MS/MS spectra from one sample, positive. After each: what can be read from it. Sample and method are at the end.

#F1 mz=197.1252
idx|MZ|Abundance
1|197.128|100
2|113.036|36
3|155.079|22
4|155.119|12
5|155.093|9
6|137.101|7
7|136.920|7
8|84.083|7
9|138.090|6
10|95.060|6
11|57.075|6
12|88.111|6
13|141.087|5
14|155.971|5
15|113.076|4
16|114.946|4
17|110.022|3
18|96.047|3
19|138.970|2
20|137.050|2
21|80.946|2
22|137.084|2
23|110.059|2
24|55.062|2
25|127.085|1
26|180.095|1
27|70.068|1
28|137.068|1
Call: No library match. No confident formula. By mass alone: 88.111 C5H14N+. Eluted at 17.9 min.

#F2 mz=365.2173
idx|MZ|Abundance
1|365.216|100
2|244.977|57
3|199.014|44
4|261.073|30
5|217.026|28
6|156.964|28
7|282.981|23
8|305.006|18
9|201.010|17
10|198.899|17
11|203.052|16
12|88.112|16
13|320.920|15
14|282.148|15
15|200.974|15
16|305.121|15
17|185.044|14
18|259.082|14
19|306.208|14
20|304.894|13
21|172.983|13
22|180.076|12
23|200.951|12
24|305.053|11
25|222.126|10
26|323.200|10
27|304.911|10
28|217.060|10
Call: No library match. No confident formula. By mass alone: 88.112 C5H14N+. Eluted at 17.9 min.

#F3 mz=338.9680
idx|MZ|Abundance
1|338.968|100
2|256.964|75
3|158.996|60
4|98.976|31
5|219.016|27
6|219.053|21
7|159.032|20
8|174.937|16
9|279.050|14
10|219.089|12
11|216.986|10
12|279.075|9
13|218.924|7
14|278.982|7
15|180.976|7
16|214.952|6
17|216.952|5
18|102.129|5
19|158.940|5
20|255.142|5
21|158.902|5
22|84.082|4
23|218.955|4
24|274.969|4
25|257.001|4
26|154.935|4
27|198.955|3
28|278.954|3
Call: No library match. No confident formula. By mass alone: 102.129 C6H16N+, 84.082 C5H10N+. Eluted at 18.1 min.

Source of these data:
Organism or sample type: Rattus norvegicus
Sex: Male
Treatment: untrained control
Method: RP LC-QTOF
Strain: high capacity runner (HCR)
Time: 14 week of age
Material: plasma
Dataset: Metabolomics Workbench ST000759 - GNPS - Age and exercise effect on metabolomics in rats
